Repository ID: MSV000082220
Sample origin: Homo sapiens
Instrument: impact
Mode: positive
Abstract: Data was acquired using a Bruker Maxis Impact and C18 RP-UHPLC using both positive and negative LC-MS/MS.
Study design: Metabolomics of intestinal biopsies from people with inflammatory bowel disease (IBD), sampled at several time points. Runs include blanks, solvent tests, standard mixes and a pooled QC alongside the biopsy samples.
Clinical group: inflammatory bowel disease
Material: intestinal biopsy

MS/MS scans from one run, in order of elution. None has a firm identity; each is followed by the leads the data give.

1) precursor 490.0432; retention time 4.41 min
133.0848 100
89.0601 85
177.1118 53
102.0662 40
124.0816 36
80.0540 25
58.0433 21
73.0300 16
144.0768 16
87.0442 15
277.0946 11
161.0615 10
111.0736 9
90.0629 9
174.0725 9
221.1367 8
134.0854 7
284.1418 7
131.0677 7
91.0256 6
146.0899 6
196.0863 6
Low-mass fragments fit 89.0601 C4H9O2+, 87.0442 C4H7O2+. Possible markers: 89.0601 (polyethylene glycol unit). No formula scored well. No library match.

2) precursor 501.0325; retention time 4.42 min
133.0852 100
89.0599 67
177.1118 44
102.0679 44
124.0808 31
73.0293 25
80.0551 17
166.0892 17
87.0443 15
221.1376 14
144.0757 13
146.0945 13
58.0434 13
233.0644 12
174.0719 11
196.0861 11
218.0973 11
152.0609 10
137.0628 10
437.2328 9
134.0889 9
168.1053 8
Low-mass fragments fit 89.0599 C4H9O2+, 87.0443 C4H7O2+. Possible markers: 89.0599 (polyethylene glycol unit). No formula scored well. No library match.

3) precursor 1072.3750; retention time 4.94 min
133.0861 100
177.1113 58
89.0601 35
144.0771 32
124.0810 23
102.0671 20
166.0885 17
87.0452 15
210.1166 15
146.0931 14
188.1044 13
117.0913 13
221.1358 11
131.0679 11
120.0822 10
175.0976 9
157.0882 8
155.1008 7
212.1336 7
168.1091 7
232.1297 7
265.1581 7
Low-mass fragments fit 117.0913 C6H13O2+, 89.0601 C4H9O2+. Possible markers: 89.0601 (polyethylene glycol unit). No formula scored well. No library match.
